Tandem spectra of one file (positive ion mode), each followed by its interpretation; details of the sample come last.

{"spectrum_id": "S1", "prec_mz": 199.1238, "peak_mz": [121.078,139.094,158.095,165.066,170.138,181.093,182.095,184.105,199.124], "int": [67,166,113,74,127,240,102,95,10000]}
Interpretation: Tentative composition C13H15N2+. Retention time: 4.2 min.

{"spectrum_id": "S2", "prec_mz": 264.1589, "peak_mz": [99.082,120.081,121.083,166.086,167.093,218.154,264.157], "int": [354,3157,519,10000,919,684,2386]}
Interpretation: Peaks explained: 218.154 C14H20NO+, 166.086 C9H12NO2+, 120.081 C8H10N+. [M+H]+ of C15H21NO3; best candidate, uncertain: Phe-C6:0, CCCCCC(=O)NC(Cc1ccccc1)C(=O)O. Class: Carboxylic acids and derivatives. Retention time: 4.3 min.
Structure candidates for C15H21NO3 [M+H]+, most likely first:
- Phe-C6:0, CCCCCC(=O)NC(Cc1ccccc1)C(=O)O (65%)
- 2-(4-methylpentanoylamino)-3-phenylpropanoic acid, CC(C)CCC(=O)NC(Cc1ccccc1)C(=O)O (7%)
- not listed (28%)

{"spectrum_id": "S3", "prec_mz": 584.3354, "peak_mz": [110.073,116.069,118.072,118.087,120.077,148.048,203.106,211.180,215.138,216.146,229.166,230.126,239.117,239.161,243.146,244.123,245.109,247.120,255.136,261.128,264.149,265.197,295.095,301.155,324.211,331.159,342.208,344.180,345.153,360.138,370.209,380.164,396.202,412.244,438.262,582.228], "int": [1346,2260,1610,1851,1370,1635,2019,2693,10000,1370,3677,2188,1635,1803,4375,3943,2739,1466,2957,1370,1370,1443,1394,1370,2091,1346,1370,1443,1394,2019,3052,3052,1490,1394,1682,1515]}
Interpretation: Small ions: 118.087 C5H12NO2+, 116.069 C5H10NO2+. Retention time: 4.3 min.

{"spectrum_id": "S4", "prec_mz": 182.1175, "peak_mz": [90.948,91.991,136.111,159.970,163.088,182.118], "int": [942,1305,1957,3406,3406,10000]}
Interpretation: Tentative composition C10H16NO2+. A better scan would help confirm this. Retention time: 4.4 min.

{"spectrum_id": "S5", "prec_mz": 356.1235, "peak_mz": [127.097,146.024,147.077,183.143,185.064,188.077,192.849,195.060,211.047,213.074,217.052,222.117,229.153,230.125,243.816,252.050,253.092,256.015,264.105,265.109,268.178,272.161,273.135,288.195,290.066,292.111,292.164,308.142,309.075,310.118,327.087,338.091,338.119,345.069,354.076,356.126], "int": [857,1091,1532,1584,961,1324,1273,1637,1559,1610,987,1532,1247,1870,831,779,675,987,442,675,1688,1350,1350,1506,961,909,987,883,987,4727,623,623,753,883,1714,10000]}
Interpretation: Precursor loses CH2O2 to 310.118, CH2O2 + H2O to 292.111. Retention time: 4.4 min.

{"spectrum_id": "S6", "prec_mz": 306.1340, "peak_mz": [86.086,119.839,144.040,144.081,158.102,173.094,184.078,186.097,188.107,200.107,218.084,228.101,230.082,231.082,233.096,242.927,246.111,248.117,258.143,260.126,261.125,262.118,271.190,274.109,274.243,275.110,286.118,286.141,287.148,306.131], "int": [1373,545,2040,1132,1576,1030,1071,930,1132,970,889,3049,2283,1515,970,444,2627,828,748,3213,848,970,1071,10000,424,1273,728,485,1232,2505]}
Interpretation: Peaks explained: 274.109 C15H16NO4+, 260.126 C15H18NO3+, 246.111 C14H16NO3+, 228.101 C14H14NO2+. Likely formula C16H19NO5 ([M+H]+, ion C16H20NO5+). Retention time: 4.4 min.

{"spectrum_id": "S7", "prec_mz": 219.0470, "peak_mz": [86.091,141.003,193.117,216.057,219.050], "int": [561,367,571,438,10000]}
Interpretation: Tentative composition C12H11O2S+. A better scan would help confirm this. Retention time: 4.4 min.

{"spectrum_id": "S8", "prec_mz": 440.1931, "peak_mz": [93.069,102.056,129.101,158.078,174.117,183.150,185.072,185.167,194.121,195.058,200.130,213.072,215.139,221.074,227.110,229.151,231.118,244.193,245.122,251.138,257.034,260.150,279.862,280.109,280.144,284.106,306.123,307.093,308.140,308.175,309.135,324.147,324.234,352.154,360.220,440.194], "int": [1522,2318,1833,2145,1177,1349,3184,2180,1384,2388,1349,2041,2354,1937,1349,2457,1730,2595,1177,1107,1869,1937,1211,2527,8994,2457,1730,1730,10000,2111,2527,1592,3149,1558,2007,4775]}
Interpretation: Likely formula C22H25N5O5 ([M+H]+, ion C22H26N5O5+). A better scan would help confirm this. Retention time: 4.5 min.
Structure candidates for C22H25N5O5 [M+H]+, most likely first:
- CC(C)CC(NC(=O)c1cc2c(cn1)[nH]c1ccccc12)C(=O)NC(CC(N)=O)C(=O)O (in silico) (13%)
- not listed (87%)

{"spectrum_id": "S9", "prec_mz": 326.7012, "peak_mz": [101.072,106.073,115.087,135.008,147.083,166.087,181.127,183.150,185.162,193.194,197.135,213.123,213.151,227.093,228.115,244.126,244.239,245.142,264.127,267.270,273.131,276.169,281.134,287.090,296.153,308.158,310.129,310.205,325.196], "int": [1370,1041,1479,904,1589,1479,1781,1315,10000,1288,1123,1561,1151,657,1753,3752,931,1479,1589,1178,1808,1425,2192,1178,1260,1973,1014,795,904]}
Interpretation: Small ions: 115.087 C5H11N2O+, 101.072 C4H9N2O+. Retention time: 4.5 min.

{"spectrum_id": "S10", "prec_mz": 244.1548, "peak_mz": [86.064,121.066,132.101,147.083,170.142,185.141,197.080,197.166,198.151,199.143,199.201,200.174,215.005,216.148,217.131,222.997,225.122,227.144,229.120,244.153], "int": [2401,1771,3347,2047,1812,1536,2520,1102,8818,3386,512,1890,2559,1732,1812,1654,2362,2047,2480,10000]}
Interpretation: Tentative composition C12H22NO4+. A better scan would help confirm this. Retention time: 4.5 min.

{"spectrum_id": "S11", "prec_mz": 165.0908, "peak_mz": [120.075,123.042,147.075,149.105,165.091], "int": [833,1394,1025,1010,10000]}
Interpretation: Likely formula C10H12O2 ([M+H]+, ion C10H13O2+). Retention time: 4.6 min.

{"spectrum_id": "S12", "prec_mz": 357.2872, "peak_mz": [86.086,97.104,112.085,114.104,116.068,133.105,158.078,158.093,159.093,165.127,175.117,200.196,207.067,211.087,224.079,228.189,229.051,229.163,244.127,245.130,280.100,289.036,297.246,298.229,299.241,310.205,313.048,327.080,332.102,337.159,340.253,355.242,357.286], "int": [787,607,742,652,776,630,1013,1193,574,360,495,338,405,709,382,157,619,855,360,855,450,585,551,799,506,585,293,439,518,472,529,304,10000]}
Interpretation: Tentative composition C18H37N4O3+. A better scan would help confirm this. Retention time: 4.6 min.

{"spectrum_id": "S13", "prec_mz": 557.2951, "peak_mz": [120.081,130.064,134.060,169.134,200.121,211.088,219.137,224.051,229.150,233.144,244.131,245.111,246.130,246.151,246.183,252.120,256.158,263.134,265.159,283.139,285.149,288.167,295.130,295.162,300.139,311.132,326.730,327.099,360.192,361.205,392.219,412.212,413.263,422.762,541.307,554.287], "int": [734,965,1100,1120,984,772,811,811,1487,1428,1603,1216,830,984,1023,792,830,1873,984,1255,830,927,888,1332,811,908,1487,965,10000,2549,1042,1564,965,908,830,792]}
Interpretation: Likely formula C29H40N4O7 ([M+H]+, ion C29H41N4O7+). A better scan would help confirm this. Retention time: 4.6 min.

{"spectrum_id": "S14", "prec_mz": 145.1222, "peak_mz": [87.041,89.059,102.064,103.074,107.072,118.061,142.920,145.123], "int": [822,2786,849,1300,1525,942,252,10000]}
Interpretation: The ion is C8H17O2+. A better scan would help confirm this. Retention time: 4.6 min.

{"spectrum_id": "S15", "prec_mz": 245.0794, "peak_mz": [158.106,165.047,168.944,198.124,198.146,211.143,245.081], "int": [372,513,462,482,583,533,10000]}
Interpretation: The ion is C12H14NaO4+. Another ion of the same compound would help confirm this. Retention time: 4.7 min.

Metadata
Organism listed for the study: Staphylococcus
Acquired on: maXis
Preparation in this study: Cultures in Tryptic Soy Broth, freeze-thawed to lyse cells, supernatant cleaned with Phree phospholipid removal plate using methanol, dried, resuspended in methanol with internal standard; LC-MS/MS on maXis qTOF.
Setting: healthy human skin isolate
Extract: methanol
Material: bacterial culture supernatant extract
Medium: Tryptic Soy Broth
Title: Staphylococcus healthy skin isolates
Accession: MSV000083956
